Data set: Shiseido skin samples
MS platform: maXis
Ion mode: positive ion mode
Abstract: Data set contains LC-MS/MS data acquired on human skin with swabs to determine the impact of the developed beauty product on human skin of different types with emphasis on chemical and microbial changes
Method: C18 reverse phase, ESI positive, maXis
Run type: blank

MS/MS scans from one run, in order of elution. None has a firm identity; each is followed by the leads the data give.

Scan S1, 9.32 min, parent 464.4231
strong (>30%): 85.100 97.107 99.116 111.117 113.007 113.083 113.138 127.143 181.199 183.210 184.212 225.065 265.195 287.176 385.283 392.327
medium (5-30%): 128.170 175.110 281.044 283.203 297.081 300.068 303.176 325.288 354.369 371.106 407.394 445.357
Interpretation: Low-mass fragments fit 111.117 C8H15+, 99.116 C7H15+, 85.100 C6H13+. Formula: undetermined. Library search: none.

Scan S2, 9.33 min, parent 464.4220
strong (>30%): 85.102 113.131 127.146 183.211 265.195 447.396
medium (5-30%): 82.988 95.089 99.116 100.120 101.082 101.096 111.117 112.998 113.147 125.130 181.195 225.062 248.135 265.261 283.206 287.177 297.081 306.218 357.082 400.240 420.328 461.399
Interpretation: Neutral losses: NH3 to 447.396. Low-mass fragments fit 127.146 C9H19+, 113.131 C8H17+, 111.117 C8H15+, 99.116 C7H15+, 85.102 C6H13+. Formula: undetermined. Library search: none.

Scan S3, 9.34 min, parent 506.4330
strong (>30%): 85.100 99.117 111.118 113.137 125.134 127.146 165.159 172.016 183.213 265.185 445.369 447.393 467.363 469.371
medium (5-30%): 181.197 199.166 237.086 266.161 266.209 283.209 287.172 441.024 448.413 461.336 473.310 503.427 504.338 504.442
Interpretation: Low-mass fragments fit 127.146 C9H19+, 125.134 C9H17+, 111.118 C8H15+, 99.117 C7H15+, 85.100 C6H13+. Formula: undetermined. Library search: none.

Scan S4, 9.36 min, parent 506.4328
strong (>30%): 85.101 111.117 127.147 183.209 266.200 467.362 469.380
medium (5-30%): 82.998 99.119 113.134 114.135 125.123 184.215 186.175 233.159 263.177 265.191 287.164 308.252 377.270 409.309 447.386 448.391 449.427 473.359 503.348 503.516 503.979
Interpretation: Low-mass fragments fit 127.147 C9H19+, 113.134 C8H17+, 111.117 C8H15+, 85.101 C6H13+. Formula: undetermined. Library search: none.

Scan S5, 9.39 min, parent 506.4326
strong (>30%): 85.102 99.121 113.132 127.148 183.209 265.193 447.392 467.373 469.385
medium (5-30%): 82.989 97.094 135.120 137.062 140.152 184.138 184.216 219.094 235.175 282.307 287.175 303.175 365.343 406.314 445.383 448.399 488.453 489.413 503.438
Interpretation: Candidate ion formulas, none certain: C28H61NO4P+ 0.57; C30H56N3O3+ 0.19. The first would be C28H60NO4P as [M+H]+. Assuming C28H61NO4P+: peaks explained: 489.413 C28H58O4P+, 447.392 C26H56O3P+, 445.383 C26H54O3P+, 183.209 C13H27+, 127.148 C9H19+, 113.132 C8H17+, 85.102 C6H13+, 82.989 H4O3P+. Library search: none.

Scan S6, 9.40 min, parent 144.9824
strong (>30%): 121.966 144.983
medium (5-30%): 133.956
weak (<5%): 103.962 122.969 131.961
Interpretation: Likely inorganic or metal-containing ion.

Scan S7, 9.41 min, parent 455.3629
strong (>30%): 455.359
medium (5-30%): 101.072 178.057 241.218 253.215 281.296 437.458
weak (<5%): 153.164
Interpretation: Low-mass fragments fit 153.164 C11H21+, 101.072 C4H9N2O+. Formula: undetermined. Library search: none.

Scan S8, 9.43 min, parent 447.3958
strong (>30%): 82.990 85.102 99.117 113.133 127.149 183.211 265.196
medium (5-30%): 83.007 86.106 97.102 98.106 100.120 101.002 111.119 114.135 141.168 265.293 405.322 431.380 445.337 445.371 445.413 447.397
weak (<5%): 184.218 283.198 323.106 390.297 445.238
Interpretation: Low-mass fragments fit 127.149 C9H19+, 113.133 C8H17+, 99.117 C7H15+, 97.102 C7H13+, 85.102 C6H13+. Candidate ion formulas, none certain: C31H52Na+ 0.25; C33H51+ 0.22. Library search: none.

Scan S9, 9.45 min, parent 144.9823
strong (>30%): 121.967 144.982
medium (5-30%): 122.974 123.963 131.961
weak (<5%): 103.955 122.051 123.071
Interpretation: Likely inorganic or metal-containing ion.

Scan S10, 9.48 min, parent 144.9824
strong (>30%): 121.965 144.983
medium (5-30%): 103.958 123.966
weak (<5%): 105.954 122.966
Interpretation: Likely inorganic or metal-containing ion.

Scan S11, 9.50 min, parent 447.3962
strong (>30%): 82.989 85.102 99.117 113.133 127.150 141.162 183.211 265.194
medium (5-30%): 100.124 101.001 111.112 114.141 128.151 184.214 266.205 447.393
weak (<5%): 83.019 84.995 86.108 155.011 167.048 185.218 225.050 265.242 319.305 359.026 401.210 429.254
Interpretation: Low-mass fragments fit 141.162 C10H21+, 127.150 C9H19+, 113.133 C8H17+, 99.117 C7H15+, 85.102 C6H13+. Candidate ion formulas, none certain: C31H52Na+ 0.24. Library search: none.

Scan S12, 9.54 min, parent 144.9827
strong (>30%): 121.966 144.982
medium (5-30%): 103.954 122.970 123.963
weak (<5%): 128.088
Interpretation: Likely inorganic or metal-containing ion.

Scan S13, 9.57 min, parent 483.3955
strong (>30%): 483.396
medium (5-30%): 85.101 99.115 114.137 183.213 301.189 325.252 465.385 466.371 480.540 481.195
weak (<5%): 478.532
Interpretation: Ion formula probably C31H51N2O2+.
Peak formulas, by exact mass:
- 85.101: C6H13+
- 183.213: C13H27+
- 301.189: C18H25N2O2+
- 325.252: C23H33O+
- 465.385: C31H49N2O+
- 466.371: C31H48NO2+
- 483.396: C31H51N2O2+ (precursor)

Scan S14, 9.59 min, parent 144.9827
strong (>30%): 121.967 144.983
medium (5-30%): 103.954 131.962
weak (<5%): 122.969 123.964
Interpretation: Probably not a sample metabolite as such: chromium adduct ion, CrC2H7NO3+.

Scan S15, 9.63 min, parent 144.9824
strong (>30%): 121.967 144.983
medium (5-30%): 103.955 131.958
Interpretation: Probably not a sample metabolite as such: iron adduct ion, FeC3H7NO2+.
